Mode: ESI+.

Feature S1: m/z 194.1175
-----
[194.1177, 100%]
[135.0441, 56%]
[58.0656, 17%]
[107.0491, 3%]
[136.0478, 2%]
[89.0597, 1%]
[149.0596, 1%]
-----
Tentatively (4-carboxyphenyl)methyl-trimethylazanium, C[N+](C)(C)Cc1ccc(C(=O)O)cc1 (C11H16NO2, [M]+). RT = 399 s.
Chance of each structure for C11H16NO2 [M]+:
  (4-carboxyphenyl)methyl-trimethylazanium, C[N+](C)(C)Cc1ccc(C(=O)O)cc1 (58%)
  (3-carboxyphenyl)methyl-trimethylazanium, C[N+](C)(C)Cc1cccc(C(=O)O)c1 (6%)
  other (36%)
Peak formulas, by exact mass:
  58.0656: C3H8N+
  107.0491: C7H7O+ (loss of C4H9NO)
  135.0441: C8H7O2+ (loss of C3H9N)
  194.1177: precursor

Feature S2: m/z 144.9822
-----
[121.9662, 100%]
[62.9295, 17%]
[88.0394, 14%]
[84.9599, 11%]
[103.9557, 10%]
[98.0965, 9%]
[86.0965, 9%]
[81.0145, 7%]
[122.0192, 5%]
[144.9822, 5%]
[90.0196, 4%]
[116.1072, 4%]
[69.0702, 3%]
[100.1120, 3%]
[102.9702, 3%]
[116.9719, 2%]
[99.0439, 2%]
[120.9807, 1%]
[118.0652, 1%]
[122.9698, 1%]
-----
Reads as inorganic or metal-containing ion. RT = 394 s

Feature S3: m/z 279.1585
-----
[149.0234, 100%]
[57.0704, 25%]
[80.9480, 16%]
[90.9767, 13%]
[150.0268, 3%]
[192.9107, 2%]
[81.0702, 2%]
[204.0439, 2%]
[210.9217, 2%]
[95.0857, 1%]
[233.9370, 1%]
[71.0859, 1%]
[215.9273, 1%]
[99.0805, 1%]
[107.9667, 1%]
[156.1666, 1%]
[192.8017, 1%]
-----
By mass alone: 57.0704 C4H9+. Ranked ion formulas (unconfirmed): C16H23O4+, score 0.42. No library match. RT = 402 s

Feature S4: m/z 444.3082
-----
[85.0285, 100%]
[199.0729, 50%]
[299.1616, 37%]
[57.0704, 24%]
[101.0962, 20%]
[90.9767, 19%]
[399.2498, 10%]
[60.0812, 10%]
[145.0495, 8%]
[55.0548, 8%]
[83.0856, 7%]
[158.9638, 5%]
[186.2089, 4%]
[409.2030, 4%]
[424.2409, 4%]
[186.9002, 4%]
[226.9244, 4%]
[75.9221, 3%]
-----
Ion C20H47NO7P+, likely [M+NH4]+ of C20H43O7P; structure open. A better scan would help confirm this. RT = 393 s.
Peak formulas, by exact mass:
  55.0548: C4H7+
  57.0704: C4H9+
  83.0856: C6H11+
  85.0285: C4H5O2+
  101.0962: C6H13O+
  145.0495: C6H9O4+
  199.0729: C6H16O5P+
  299.1616: C12H28O6P+
  399.2498: C18H40O7P+ (loss of C2H7N)

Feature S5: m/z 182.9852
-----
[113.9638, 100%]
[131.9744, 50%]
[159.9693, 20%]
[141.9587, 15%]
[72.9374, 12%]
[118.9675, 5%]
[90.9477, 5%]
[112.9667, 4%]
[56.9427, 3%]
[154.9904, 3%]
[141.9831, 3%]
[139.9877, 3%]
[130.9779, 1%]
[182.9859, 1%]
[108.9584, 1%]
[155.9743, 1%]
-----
Reads as inorganic or metal-containing ion. RT = 394 s

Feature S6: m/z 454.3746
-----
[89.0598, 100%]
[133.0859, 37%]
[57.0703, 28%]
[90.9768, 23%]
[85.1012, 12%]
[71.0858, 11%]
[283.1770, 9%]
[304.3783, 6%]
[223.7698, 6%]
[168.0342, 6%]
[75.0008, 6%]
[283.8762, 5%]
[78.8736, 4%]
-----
Tentatively CCCCCCCCCCCOCCOCCOCCOCCOCCOCCO or a related isomer (C23H48O7, [M+NH4]+). Likely class: Organooxygen compounds. RT = 403 s.
Chance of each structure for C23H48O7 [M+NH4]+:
  CCCCCCCCCCCOCCOCCOCCOCCOCCOCCO (63%)
  other (37%)
Peak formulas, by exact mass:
  57.0703: C4H9+
  71.0858: C5H11+
  85.1012: C6H13+
  89.0598: C4H9O2+
  133.0859: C6H13O3+

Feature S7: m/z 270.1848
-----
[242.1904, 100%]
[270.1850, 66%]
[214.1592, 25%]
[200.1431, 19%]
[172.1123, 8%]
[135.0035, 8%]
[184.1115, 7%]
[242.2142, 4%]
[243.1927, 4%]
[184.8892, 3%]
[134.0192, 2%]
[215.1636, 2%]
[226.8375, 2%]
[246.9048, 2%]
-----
Ion C18H24NO+, likely [M+H]+ of C18H23NO; structure open. RT = 403 s.
Peak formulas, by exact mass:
  172.1123: C12H14N+ (loss of C6H10O)
  184.1115: C13H14N+ (loss of C5H10O)
  200.1431: C14H18N+ (loss of C4H6O)
  214.1592: C15H20N+ (loss of C3H4O)
  242.1904: C17H24N+ (loss of CO)
  270.1850: precursor

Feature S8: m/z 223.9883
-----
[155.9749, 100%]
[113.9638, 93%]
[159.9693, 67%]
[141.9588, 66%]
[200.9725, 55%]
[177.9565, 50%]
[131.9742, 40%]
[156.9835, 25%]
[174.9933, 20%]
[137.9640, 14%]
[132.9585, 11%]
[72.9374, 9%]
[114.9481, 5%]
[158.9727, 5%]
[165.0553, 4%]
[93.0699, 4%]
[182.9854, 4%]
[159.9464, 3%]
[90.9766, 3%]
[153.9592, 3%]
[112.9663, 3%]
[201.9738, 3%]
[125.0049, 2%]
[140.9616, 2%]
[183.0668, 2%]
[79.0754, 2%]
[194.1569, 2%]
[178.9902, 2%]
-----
Reads as inorganic or metal-containing ion. RT = 397 s

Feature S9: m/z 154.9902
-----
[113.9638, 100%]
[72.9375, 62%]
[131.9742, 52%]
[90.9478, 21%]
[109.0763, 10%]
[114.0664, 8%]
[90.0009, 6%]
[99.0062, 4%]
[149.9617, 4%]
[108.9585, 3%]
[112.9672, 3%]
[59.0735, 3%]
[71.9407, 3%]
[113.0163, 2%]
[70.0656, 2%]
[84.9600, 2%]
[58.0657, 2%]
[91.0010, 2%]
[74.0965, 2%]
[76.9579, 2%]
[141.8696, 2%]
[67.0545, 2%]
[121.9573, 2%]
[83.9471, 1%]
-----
Reads as inorganic or metal-containing ion. RT = 393 s

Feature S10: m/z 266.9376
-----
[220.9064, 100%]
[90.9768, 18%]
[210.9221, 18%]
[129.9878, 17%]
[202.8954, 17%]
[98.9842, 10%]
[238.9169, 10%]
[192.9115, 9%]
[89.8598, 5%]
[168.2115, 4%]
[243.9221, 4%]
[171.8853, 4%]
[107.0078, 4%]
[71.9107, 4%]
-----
Reads as inorganic or metal-containing ion. RT = 392 s

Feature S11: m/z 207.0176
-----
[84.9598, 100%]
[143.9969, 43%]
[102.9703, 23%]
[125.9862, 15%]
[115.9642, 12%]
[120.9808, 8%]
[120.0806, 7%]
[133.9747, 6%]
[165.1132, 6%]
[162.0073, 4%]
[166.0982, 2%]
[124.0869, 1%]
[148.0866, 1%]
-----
Reads as inorganic or metal-containing ion. RT = 402 s

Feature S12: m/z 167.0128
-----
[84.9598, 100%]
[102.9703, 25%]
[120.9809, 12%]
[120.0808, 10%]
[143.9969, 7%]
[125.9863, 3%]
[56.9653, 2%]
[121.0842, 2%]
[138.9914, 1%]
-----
Probably not a sample metabolite as such: calcium adduct ion, CaC5H7N2O2+. RT = 405 s

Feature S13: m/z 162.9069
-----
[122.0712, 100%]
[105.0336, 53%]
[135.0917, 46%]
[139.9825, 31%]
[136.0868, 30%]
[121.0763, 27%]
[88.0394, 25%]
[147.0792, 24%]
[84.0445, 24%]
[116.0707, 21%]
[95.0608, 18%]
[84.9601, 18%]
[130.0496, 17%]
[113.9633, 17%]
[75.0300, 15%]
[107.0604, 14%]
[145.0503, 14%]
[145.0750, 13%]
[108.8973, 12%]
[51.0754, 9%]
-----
No confident formula. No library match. RT = 404 s

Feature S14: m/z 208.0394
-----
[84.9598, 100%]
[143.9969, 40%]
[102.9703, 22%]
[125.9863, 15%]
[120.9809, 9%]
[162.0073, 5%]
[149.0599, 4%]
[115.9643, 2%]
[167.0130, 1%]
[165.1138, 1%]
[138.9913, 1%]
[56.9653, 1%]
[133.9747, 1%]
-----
Probably not a sample metabolite as such: calcium adduct ion, CaC7H10N3O2+. RT = 390 s

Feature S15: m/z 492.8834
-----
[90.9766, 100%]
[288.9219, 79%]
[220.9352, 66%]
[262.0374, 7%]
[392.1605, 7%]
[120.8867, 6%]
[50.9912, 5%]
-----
Reads as inorganic or metal-containing ion. RT = 399 s

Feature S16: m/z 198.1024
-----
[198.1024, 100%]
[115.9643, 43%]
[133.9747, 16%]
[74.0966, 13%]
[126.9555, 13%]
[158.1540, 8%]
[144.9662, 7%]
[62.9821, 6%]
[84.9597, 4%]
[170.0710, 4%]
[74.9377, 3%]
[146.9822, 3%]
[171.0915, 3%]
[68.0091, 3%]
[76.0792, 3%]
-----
By mass alone: 171.0915 C11H11N2+, 170.0710 C10H8N3+, 74.0966 C4H12N+. No confident formula. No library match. RT = 404 s

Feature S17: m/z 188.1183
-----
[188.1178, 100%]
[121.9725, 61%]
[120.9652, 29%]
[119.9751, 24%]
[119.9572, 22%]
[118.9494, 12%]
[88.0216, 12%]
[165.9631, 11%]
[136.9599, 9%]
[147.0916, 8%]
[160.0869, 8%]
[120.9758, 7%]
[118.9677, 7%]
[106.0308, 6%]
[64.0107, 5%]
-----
Precursor loses C2H4 to 160.0869. By mass alone: 160.0869 C9H10N3+, 147.0916 C9H11N2+. No confident formula. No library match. RT = 405 s

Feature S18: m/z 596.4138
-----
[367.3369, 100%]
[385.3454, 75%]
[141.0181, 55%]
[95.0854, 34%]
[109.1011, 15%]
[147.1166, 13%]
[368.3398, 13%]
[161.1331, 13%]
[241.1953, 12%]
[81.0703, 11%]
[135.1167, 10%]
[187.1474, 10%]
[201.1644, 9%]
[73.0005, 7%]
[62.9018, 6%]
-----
Best ion formula, uncertain: C33H58NO8+. A better scan would help confirm this. RT = 391 s.
Peak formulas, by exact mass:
  81.0703: C6H9+
  95.0854: C7H11+
  109.1011: C8H13+
  135.1167: C10H15+
  141.0181: C6H5O4+
  147.1166: C11H15+
  161.1331: C12H17+
  187.1474: C14H19+
  201.1644: C15H21+
  241.1953: C18H25+
  367.3369: C27H43+
  385.3454: C27H45O+

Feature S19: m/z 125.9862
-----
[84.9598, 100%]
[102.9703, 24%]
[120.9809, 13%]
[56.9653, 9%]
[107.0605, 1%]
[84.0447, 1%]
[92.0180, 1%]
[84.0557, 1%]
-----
Probably not a sample metabolite as such: calcium adduct ion, CaC3H4NO2+. RT = 392 s
